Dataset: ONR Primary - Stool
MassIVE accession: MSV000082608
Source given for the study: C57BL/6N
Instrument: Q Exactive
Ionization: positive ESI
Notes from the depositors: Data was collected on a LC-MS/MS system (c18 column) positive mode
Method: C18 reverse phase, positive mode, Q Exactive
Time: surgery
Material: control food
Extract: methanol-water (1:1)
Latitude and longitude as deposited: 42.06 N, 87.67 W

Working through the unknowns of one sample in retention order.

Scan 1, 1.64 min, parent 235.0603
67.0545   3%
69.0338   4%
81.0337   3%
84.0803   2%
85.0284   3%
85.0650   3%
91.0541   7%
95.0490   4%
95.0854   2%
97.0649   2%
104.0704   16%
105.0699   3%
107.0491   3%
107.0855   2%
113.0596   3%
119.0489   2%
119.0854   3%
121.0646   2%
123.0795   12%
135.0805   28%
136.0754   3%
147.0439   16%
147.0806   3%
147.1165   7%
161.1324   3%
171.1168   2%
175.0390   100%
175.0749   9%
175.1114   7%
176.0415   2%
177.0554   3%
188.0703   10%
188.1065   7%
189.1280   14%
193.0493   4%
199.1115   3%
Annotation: Best ion formula, uncertain: C12H11O5+.
Peaks: 91.0541 C7H7+ | 95.0490 C6H7O+ | 135.0805 C9H11O+ (C3O4 lost) | 147.0439 C9H7O2+ (C3H4O3 lost) | 175.0390 C10H7O3+ (C2H4O2 lost) | 193.0493 C10H9O4+ (C2H2O lost)

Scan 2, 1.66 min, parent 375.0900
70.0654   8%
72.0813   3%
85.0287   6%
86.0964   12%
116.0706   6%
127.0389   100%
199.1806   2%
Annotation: Small ions: 127.0389 C6H7O3+, 116.0706 C5H10NO2+, 86.0964 C5H12N+, 85.0287 C4H5O2+, 70.0654 C4H8N+.

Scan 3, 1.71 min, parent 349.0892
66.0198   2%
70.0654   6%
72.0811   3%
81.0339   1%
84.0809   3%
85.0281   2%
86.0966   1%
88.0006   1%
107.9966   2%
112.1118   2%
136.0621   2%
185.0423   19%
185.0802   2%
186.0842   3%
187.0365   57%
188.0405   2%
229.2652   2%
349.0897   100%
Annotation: Losses from the precursor: C6H10O5 to 187.0365. Small ions: 72.0811 C4H10N+, 70.0654 C4H8N+.

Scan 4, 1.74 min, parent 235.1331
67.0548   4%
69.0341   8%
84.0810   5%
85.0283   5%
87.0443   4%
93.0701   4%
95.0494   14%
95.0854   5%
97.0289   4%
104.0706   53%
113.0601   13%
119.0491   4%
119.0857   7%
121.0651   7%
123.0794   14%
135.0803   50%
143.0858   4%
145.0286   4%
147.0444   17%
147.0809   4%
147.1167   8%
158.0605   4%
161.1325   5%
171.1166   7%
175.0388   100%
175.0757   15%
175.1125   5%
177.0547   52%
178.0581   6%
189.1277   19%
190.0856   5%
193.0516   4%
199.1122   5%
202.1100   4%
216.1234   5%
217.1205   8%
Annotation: Best ion formula, uncertain: C14H19O3+.
Peaks: 67.0548 C5H7+ | 69.0341 C4H5O+ | 85.0283 C4H5O2+ | 87.0443 C4H7O2+ | 95.0494 C6H7O+ | 95.0854 C7H11+ | 97.0289 C5H5O2+ | 113.0601 C6H9O2+ | 119.0491 C8H7O+ | 119.0857 C9H11+ | 121.0651 C8H9O+ | 123.0794 C8H11O+ | 135.0803 C9H11O+ | 143.0858 C11H11+ (C3H8O3 lost) | 147.0444 C9H7O2+ (C5H12O lost) | 147.0809 C10H11O+ (C4H8O2 lost) | 147.1167 C11H15+ (C3H4O3 lost) | 161.1325 C12H17+ (C2H2O3 lost) | 171.1166 C13H15+ (CH2O2 + H2O lost) | 175.0757 C11H11O2+ (C3H8O lost) | 175.1125 C12H15O+ (C2H4O2 lost) | 177.0547 C10H9O3+ (C4H10 lost) | 189.1277 C13H17O+ (CH2O2 lost) | 199.1122 C14H15O+ (2 H2O lost)

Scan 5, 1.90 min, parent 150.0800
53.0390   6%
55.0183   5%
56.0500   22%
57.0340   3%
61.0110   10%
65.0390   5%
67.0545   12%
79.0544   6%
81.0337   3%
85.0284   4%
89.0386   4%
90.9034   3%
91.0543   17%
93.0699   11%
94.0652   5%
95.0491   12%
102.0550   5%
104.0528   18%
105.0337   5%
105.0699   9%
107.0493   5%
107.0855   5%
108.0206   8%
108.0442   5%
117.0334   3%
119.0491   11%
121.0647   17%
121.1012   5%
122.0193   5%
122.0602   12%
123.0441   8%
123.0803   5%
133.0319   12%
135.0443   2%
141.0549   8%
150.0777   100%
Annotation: Best ion formula, uncertain: C6H8N5+.

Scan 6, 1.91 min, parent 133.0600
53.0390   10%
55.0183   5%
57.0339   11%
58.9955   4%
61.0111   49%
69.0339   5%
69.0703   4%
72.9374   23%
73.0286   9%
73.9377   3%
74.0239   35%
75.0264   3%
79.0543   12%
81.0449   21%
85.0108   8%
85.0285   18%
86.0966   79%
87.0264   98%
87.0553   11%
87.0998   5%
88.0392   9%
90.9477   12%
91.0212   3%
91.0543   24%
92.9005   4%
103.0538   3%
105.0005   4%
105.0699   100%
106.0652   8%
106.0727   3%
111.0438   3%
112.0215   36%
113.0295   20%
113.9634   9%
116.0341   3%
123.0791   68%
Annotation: Losses from the precursor: CH2O2 to 87.0553. Small ions: 88.0392 C3H6NO2+, 87.0553 C3H7N2O+, 85.0285 C4H5O2+, 81.0449 C4H5N2+, 74.0239 C2H4NO2+, 73.0286 C3H5O2+, 57.0339 C3H5O+.

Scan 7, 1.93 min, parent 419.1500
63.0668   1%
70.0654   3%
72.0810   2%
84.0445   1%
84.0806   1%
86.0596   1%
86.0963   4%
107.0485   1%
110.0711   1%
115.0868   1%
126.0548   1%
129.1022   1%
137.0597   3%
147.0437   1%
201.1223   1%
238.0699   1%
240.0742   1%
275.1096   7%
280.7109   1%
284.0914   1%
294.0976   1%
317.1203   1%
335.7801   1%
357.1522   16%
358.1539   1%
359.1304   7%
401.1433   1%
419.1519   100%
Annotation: Small ions: 129.1022 C6H13N2O+, 126.0548 C6H8NO2+, 86.0963 C5H12N+, 84.0445 C4H6NO+, 72.0810 C4H10N+, 70.0654 C4H8N+. Often a marker: 86.0963 (leucine or isoleucine immonium), 70.0654 (proline immonium); isomers are possible.

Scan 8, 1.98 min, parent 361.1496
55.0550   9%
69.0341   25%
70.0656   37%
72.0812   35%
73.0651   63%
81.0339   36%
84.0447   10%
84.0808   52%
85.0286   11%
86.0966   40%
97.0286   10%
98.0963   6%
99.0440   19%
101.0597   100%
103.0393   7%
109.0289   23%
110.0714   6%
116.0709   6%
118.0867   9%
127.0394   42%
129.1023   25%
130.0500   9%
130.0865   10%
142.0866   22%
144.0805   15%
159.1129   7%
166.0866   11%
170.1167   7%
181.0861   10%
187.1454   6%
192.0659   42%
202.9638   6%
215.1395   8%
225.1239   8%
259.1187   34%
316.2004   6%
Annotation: Small ions: 166.0866 C9H12NO2+, 159.1129 C7H15N2O2+, 144.0805 C10H10N+, 142.0866 C7H12NO2+, 130.0865 C6H12NO2+, 130.0500 C5H8NO3+, 129.1023 C6H13N2O+, 127.0394 C6H7O3+, 118.0867 C5H12NO2+, 116.0709 C5H10NO2+, 110.0714 C5H8N3+, 109.0289 C6H5O2+, 103.0393 C4H7O3+, 101.0597 C5H9O2+, 99.0440 C5H7O2+, 98.0963 C6H12N+, 97.0286 C5H5O2+, 86.0966 C5H12N+, 85.0286 C4H5O2+, 84.0808 C5H10N+, 84.0447 C4H6NO+, 81.0339 C5H5O+, 73.0651 C4H9O+, 72.0812 C4H10N+, 70.0656 C4H8N+, 69.0341 C4H5O+. Often a marker: 86.0966 (leucine or isoleucine immonium), 84.0808 (lysine or pipecolate immonium), 70.0656 (proline immonium); isomers are possible.

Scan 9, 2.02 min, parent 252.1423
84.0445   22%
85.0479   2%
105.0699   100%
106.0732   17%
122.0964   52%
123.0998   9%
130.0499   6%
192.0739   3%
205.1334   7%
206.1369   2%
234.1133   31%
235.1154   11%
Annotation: Likely formula C13H18N2O3 ([M+H]+, ion C13H19N2O3+). Likely class: Carboxylic acids and derivatives. What was isolated is the M+1 isotope of that ion.

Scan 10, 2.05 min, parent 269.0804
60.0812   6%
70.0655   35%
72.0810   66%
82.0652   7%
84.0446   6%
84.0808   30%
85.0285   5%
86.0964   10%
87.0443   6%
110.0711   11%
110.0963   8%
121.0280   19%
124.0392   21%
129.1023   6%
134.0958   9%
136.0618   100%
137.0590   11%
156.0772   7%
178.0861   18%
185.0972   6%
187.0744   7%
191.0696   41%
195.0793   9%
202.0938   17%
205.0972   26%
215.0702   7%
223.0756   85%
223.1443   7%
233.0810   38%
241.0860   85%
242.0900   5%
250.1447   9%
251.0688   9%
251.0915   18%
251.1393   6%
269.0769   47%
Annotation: Losses from the precursor: CO to 241.0860, CH2O2 to 223.0756. Small ions: 136.0618 C5H6N5+, 129.1023 C6H13N2O+, 124.0392 C6H6NO2+, 110.0963 C7H12N+, 110.0711 C5H8N3+, 87.0443 C4H7O2+, 86.0964 C5H12N+, 85.0285 C4H5O2+, 84.0808 C5H10N+, 84.0446 C4H6NO+, 82.0652 C5H8N+, 72.0810 C4H10N+, 70.0655 C4H8N+, 60.0812 C3H10N+. Often a marker: 136.0618 (protonated adenine), 84.0808 (lysine or pipecolate immonium), 70.0655 (proline immonium); isomers are possible.

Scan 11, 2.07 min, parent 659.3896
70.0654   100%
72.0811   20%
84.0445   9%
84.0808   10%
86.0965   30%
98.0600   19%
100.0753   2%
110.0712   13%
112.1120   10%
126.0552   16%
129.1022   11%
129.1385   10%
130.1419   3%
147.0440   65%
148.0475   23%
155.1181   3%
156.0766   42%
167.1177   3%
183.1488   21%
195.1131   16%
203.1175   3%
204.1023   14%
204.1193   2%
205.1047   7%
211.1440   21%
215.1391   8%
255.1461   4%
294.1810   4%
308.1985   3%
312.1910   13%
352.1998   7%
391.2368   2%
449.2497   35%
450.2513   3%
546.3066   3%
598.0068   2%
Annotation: Small ions: 156.0766 C6H10N3O2+, 129.1385 C7H17N2+, 129.1022 C6H13N2O+, 126.0552 C6H8NO2+, 112.1120 C7H14N+, 110.0712 C5H8N3+, 98.0600 C5H8NO+, 86.0965 C5H12N+, 84.0808 C5H10N+, 84.0445 C4H6NO+, 72.0811 C4H10N+, 70.0654 C4H8N+. Often a marker: 86.0965 (leucine or isoleucine immonium), 70.0654 (proline immonium); isomers are possible.

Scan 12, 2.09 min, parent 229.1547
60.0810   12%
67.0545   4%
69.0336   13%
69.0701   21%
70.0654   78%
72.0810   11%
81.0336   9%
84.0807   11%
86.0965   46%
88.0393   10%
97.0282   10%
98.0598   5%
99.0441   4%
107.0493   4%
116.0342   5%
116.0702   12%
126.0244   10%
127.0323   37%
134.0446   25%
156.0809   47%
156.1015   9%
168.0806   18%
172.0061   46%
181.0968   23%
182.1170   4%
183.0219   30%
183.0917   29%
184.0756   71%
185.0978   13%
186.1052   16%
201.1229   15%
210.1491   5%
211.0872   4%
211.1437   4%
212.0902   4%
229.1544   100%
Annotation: Losses from the precursor: C2H4 to 201.1229. Small ions: 156.1015 C8H14NO2+, 116.0702 C5H10NO2+, 116.0342 C4H6NO3+, 99.0441 C5H7O2+, 98.0598 C5H8NO+, 97.0282 C5H5O2+, 88.0393 C3H6NO2+, 86.0965 C5H12N+, 84.0807 C5H10N+, 81.0336 C5H5O+, 72.0810 C4H10N+, 70.0654 C4H8N+, 69.0701 C5H9+, 69.0336 C4H5O+, 60.0810 C3H10N+. Often a marker: 70.0654 (proline immonium); isomers are possible.

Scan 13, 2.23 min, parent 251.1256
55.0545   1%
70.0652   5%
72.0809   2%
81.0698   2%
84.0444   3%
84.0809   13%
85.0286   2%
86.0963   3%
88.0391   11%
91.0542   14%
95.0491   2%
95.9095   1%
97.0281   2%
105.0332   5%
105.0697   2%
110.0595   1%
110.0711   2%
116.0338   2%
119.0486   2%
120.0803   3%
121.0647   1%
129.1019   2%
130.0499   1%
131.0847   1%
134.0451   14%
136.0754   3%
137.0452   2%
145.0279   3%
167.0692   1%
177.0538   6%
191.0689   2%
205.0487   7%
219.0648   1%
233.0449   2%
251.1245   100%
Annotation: Small ions: 130.0499 C5H8NO3+, 129.1019 C6H13N2O+, 120.0803 C8H10N+, 110.0711 C5H8N3+, 97.0281 C5H5O2+, 95.0491 C6H7O+, 88.0391 C3H6NO2+, 86.0963 C5H12N+, 85.0286 C4H5O2+, 84.0809 C5H10N+, 84.0444 C4H6NO+, 81.0698 C6H9+, 72.0809 C4H10N+, 70.0652 C4H8N+, 55.0545 C4H7+. Often a marker: 120.0803 (phenylalanine immonium), 86.0963 (leucine or isoleucine immonium), 84.0809 (lysine or pipecolate immonium); isomers are possible.

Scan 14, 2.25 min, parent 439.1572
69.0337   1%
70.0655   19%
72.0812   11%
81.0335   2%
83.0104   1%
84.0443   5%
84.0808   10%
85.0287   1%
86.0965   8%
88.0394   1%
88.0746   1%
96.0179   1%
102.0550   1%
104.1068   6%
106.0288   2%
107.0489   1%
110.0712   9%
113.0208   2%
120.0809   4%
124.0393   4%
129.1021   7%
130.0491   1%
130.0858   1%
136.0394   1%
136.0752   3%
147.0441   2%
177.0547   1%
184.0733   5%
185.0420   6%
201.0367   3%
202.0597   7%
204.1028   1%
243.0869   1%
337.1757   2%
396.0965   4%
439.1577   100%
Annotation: Formula candidates: C17H23N6O8+ (score 0.21, explains 96%). Small ions: 129.1021 C6H13N2O+, 124.0393 C6H6NO2+, 120.0809 C8H10N+, 110.0712 C5H8N3+, 107.0489 C7H7O+, 104.1068 C5H14NO+, 102.0550 C4H8NO2+, 88.0394 C3H6NO2+, 86.0965 C5H12N+, 85.0287 C4H5O2+, 84.0808 C5H10N+, 84.0443 C4H6NO+, 81.0335 C5H5O+, 72.0812 C4H10N+, 70.0655 C4H8N+, 69.0337 C4H5O+. Often a marker: 120.0809 (phenylalanine immonium), 110.0712 (histidine immonium), 104.1068 (choline); isomers are possible.

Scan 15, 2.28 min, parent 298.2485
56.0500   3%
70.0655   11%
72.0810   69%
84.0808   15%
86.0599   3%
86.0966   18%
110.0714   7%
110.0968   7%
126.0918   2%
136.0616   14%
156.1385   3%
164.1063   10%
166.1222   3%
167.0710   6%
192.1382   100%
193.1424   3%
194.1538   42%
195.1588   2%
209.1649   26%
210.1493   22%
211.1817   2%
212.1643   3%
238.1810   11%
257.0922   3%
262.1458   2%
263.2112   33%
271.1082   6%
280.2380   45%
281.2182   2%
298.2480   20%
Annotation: Best ion formula, uncertain: C16H32N3O2+.
Peaks: 70.0655 C4H8N+ | 72.0810 C4H10N+ | 84.0808 C5H10N+ | 86.0966 C5H12N+ | 110.0714 C5H8N3+ | 110.0968 C7H12N+ | 194.1538 C12H20NO+ | 209.1649 C12H21N2O+ (C4H11NO lost) | 210.1493 C12H20NO2+ (C4H12N2 lost) | 238.1810 C14H24NO2+ (C2H8N2 lost) | 263.2112 C16H27N2O+ (H2O + NH3 lost) | 280.2380 C16H30N3O+ (H2O lost) | 298.2480 precursor

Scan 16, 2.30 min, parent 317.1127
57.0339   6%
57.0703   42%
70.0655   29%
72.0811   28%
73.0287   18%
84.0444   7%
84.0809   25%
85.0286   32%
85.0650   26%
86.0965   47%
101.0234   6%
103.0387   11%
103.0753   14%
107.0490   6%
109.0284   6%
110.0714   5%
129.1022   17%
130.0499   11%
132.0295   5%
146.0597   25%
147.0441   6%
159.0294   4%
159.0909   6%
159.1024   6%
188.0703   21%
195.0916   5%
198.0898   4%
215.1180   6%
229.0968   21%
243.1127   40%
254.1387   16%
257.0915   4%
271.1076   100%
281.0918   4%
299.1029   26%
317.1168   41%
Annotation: Best ion formula, uncertain: C16H17N2O5+. This scan alone may not settle the call.
Peaks: 57.0339 C3H5O+ | 57.0703 C4H9+ | 70.0655 C4H8N+ | 72.0811 C4H10N+ | 73.0287 C3H5O2+ | 84.0444 C4H6NO+ | 84.0809 C5H10N+ | 85.0286 C4H5O2+ | 85.0650 C5H9O+ | 101.0234 C4H5O3+ | 103.0387 C4H7O3+ | 103.0753 C5H11O2+ | 107.0490 C7H7O+ | 109.0284 C6H5O2+ | 130.0499 C5H8NO3+ | 132.0295 C4H6NO4+ | 146.0597 C9H8NO+ | 147.0441 C9H7O2+ | 159.0294 C6H7O5+ | 159.0909 C10H11N2+ | 188.0703 C11H10NO2+ | 195.0916 C13H11N2+ | 215.1180 C13H15N2O+ | 229.0968 C13H13N2O2+ (C3H4O3 lost) | 243.1127 C14H15N2O2+ (C2H2O3 lost) | 257.0915 C14H13N2O3+ (C2H4O2 lost) | 271.1076 C15H15N2O3+ (CH2O2 lost) | 281.0918 C16H13N2O3+ (2 H2O lost) | 299.1029 C16H15N2O4+ (H2O lost) | 317.1168 precursor
